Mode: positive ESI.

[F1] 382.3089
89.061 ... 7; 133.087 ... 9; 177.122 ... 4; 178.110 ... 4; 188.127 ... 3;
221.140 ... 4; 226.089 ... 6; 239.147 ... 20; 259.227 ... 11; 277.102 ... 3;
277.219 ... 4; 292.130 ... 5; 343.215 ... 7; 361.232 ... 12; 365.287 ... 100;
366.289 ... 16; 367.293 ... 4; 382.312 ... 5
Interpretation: Low-mass fragments fit 89.061 C4H9O2+. Ranked ion formulas (unconfirmed): C26H40NO+ (score 0.23, explains 36%). Retention 5.6 min.

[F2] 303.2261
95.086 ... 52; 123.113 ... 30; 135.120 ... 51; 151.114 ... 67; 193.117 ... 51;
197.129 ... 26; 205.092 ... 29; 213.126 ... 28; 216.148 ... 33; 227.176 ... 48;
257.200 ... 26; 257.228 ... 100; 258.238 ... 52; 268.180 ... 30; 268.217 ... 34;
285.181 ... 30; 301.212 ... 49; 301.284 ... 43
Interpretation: Low-mass fragments fit 95.086 C7H11+. Retention 5.6 min.

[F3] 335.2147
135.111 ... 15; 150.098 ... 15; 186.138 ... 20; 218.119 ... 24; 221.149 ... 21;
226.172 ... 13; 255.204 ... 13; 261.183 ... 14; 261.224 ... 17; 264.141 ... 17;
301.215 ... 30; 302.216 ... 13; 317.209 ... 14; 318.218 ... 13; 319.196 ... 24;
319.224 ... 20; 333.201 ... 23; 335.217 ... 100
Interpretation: Ion formula probably C18H32NaO4+. Another ion of the same compound would help confirm this. Retention 5.7 min.

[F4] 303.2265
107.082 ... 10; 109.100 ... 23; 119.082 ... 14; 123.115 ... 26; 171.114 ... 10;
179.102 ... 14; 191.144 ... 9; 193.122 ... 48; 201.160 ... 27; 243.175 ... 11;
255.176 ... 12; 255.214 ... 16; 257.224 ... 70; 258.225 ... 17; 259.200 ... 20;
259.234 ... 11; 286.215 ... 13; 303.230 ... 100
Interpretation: Precursor loses CO2 to 259.234. Ranked ion formulas (unconfirmed): C15H31N2O4+ (score 0.88, explains 74%). If right, neutral C15H30N2O4, [M+H]+. Under C15H31N2O4+: fragments: 259.200 C13H27N2O3+, 257.224 C14H29N2O2+, 201.160 C10H21N2O2+, 193.122 C12H17O2+, 191.144 C13H19O+, 179.102 C6H15N2O4+, 171.114 C8H15N2O2+, 123.115 C9H15+, 119.082 C4H11N2O2+, 109.100 C8H13+, 107.082 C3H11N2O2+. Retention 5.7 min.

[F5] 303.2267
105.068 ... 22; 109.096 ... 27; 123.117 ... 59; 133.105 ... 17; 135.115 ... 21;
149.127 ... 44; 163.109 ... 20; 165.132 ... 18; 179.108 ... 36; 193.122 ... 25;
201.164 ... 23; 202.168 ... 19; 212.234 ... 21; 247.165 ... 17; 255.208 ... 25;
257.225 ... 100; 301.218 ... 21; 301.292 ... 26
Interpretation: Precursor loses C4H8 to 247.165. Low-mass fragments fit 123.117 C9H15+. Ranked ion formulas (unconfirmed): C15H31N2O4+ (score 0.34, explains 54%). Retention 5.7 min.

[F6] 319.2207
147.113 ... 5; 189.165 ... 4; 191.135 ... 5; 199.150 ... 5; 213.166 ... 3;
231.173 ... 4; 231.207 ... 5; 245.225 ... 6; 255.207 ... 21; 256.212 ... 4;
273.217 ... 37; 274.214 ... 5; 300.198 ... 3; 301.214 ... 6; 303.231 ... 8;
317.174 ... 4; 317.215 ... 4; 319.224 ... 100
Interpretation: Precursor loses CH2O2 to 273.217. Ranked ion formulas (unconfirmed): C15H31N2O5+ (score 0.21, explains 62%). Retention 5.8 min.

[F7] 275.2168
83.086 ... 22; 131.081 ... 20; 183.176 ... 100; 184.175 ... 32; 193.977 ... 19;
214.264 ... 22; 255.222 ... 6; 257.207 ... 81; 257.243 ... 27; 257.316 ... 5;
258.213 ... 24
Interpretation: Precursor loses H2O to 257.207. Low-mass fragments fit 83.086 C6H11+. Retention 5.8 min.

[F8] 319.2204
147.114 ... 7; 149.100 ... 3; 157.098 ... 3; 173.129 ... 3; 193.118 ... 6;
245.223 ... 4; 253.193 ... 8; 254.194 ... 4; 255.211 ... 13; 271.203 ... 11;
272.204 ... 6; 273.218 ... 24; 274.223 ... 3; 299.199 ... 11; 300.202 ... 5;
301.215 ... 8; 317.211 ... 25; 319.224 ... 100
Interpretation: Ion formula probably C20H29O3+. The selected precursor is its M+2 isotope peak. Retention 5.8 min.

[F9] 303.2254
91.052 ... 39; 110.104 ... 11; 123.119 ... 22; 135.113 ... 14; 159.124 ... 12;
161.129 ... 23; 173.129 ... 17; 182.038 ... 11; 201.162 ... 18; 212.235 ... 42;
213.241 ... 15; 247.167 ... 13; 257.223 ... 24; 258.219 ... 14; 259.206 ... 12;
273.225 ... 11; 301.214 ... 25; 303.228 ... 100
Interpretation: Ranked ion formulas (unconfirmed): C15H31N2O4+ (score 0.58, explains 64%). If right, neutral C15H30N2O4, [M+H]+. Under C15H31N2O4+: peaks explained: 257.223 C14H29N2O2+, 247.167 C11H23N2O4+, 212.235 C14H30N+, 173.129 C8H17N2O2+, 161.129 C7H17N2O2+, 135.113 C5H15N2O2+, 91.052 C2H7N2O2+. Retention 5.8 min.

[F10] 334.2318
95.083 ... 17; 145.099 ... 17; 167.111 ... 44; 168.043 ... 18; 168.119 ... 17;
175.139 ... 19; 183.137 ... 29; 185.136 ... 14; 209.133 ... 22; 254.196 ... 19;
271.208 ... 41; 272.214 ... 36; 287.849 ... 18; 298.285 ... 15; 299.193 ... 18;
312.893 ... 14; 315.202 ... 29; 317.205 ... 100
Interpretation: Precursor loses NH3 to 317.205, H2O + NH3 to 299.193. Retention 5.8 min.

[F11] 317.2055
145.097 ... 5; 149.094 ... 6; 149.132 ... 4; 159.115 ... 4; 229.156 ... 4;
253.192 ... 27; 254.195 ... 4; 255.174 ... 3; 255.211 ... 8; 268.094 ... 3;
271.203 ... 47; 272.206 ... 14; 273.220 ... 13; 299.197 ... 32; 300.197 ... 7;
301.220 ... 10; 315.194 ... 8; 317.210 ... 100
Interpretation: Ion formula probably C20H27O3+. The selected precursor is its M+2 isotope peak. Retention 5.8 min.

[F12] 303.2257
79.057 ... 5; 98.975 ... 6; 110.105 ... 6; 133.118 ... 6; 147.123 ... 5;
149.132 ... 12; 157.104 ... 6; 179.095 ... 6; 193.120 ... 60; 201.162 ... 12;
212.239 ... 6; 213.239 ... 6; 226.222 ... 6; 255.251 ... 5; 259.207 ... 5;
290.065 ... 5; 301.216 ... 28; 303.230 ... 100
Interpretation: Ion formula probably C20H29O2+. The selected precursor is its M+2 isotope peak. Retention 5.8 min.

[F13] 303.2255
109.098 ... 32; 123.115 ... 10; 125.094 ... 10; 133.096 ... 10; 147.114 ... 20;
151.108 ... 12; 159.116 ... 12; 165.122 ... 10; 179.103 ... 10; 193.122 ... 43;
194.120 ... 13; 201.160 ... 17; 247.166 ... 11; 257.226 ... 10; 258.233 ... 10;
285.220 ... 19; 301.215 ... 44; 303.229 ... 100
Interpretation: No confident match or formula. Retention 5.9 min.

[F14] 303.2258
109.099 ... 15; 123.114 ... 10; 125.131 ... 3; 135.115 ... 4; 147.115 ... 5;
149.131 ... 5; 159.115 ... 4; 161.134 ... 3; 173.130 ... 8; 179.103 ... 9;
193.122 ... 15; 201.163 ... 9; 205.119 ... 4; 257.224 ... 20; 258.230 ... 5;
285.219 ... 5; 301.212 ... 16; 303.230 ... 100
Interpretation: Low-mass fragments fit 125.131 C9H17+. Ranked ion formulas (unconfirmed): C15H31N2O4+ (score 0.36, explains 80%). Retention 5.9 min.

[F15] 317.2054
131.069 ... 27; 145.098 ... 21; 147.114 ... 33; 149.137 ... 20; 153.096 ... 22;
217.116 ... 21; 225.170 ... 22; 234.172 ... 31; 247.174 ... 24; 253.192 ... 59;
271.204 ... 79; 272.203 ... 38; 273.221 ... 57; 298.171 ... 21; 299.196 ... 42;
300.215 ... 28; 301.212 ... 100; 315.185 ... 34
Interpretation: Precursor loses H2O to 299.196. Ranked ion formulas (unconfirmed): C15H29N2O5+ (score 0.56, explains 55%). If right, neutral C15H28N2O5, [M+H]+. Under C15H29N2O5+: main product ions: 299.196 C15H27N2O4+, 271.204 C14H27N2O3+, 253.192 C14H25N2O2+, 217.116 C9H17N2O4+, 147.114 C6H15N2O2+, 145.098 C6H13N2O2+, 131.069 C6H11O3+. Retention 5.9 min.

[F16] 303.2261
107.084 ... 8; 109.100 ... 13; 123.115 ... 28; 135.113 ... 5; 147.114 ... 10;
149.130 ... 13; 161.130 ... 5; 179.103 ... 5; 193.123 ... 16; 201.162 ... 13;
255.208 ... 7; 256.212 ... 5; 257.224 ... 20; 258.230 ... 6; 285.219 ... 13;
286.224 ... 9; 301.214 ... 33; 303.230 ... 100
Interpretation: Ranked ion formulas (unconfirmed): C15H31N2O4+ (score 0.87, explains 91%). If right, neutral C15H30N2O4, [M+H]+. Under C15H31N2O4+: fragment formulas: 285.219 C15H29N2O3+, 257.224 C14H29N2O2+, 255.208 C14H27N2O2+, 193.123 C12H17O2+, 179.103 C6H15N2O4+, 161.130 C7H17N2O2+, 149.130 C6H17N2O2+, 147.114 C6H15N2O2+, 135.113 C5H15N2O2+, 123.115 C9H15+, 109.100 C8H13+, 107.084 C8H11+. Retention 5.9 min.

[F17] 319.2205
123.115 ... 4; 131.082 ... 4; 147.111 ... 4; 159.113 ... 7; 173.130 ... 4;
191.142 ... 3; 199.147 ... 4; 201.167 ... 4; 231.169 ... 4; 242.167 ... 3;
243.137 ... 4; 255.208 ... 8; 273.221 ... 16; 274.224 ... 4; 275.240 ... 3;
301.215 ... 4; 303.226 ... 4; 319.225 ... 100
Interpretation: Ion formula probably C20H29O3+. The selected precursor is its M+2 isotope peak. Retention 6.0 min.

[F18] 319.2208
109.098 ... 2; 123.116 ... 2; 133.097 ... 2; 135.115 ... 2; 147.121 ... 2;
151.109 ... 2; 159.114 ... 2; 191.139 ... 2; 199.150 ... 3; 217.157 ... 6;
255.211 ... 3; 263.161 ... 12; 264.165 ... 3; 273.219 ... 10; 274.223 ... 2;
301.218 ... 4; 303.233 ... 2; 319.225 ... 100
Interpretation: Ion formula probably C20H29O3+. The selected precursor is its M+2 isotope peak. Retention 6.0 min.

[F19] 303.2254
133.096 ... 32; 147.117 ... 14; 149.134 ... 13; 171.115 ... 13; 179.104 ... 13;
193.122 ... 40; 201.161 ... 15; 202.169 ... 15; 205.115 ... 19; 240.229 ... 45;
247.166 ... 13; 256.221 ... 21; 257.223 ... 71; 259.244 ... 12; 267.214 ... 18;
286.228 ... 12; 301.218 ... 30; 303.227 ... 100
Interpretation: Low-mass fragments fit 133.096 C5H13N2O2+. Retention 6.0 min.

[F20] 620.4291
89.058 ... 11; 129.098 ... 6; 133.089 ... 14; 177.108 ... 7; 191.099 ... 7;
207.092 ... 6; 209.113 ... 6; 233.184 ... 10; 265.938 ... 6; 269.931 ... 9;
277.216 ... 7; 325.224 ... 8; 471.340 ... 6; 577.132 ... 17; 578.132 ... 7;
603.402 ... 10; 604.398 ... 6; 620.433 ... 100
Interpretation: Precursor loses NH3 to 603.402. Low-mass fragments fit 89.058 C4H9O2+. Retention 6.1 min.

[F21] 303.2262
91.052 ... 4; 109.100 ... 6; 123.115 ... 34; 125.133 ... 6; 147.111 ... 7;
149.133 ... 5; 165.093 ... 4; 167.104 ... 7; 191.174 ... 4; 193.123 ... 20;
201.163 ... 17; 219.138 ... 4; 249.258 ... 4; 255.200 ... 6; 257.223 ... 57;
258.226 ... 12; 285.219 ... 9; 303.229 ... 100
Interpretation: Precursor loses CH2O2 to 257.223. Ranked ion formulas (unconfirmed): C15H31N2O4+ (score 0.85, explains 66%). If right, neutral C15H30N2O4, [M+H]+. Under C15H31N2O4+: main product ions: 285.219 C15H29N2O3+, 257.223 C14H29N2O2+, 193.123 C12H17O2+, 191.174 C9H23N2O2+, 167.104 C5H15N2O4+, 149.133 C11H17+, 147.111 C6H15N2O2+, 125.133 C9H17+, 123.115 C9H15+, 109.100 C8H13+, 91.052 C2H7N2O2+. Retention 6.1 min.

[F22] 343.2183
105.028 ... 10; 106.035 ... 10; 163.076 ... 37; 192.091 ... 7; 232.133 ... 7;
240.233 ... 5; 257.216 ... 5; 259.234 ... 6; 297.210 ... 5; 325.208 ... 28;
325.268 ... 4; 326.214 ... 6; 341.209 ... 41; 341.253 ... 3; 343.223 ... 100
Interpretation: Precursor loses H2O to 325.208, CH2O2 to 297.210, C3H2O3 to 257.216. Ranked ion formulas (unconfirmed): C17H31N2O5+ (score 0.55, explains 65%). If right, neutral C17H30N2O5, [M+H]+. Under C17H31N2O5+: fragments: 325.208 C17H29N2O4+, 240.233 C15H30NO+, 232.133 C14H18NO2+, 163.076 C10H11O2+, 105.028 C2H5N2O3+. Retention 6.1 min.

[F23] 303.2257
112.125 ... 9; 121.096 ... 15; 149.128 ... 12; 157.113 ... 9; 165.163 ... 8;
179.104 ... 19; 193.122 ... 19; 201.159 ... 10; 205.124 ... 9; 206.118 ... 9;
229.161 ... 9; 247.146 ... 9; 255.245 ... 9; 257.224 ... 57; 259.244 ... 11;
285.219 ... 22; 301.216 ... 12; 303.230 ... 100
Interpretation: Ranked ion formulas (unconfirmed): C15H31N2O4+ (score 0.63, explains 61%). If right, neutral C15H30N2O4, [M+H]+. Under C15H31N2O4+: fragments: 285.219 C15H29N2O3+, 257.224 C14H29N2O2+, 201.159 C10H21N2O2+, 193.122 C12H17O2+, 179.104 C6H15N2O4+, 165.163 C12H21+, 149.128 C6H17N2O2+, 121.096 C4H13N2O2+. Retention 6.1 min.

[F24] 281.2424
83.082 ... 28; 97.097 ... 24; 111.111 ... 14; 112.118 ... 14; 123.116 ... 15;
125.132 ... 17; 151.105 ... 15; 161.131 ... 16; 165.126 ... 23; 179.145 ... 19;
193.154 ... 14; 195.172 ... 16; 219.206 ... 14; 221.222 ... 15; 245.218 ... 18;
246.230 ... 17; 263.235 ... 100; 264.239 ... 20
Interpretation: Precursor loses C2H4O2 to 221.222. Retention 6.2 min.

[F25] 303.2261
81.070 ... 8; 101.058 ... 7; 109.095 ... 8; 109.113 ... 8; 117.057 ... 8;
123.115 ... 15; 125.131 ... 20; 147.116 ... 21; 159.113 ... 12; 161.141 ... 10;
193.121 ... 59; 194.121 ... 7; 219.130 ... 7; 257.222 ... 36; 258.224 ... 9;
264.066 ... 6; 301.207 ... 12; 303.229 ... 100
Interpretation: Precursor loses CH2O2 to 257.222. Ranked ion formulas (unconfirmed): C15H31N2O4+ (score 0.66, explains 64%). If right, neutral C15H30N2O4, [M+H]+. Under C15H31N2O4+: fragments: 257.222 C14H29N2O2+, 193.121 C12H17O2+, 159.113 C7H15N2O2+, 147.116 C11H15+, 125.131 C9H17+, 123.115 C9H15+, 101.058 C5H9O2+, 81.070 C6H9+. Retention 6.2 min.

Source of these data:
Organism: Homo sapiens
Instrument: maXis
Study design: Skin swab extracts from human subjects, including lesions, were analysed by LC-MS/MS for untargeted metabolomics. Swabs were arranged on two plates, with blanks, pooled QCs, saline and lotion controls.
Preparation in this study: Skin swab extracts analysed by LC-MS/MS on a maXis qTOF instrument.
Material: skin swab extract
Study: skin swabs
Tags: skin swabs, lesions
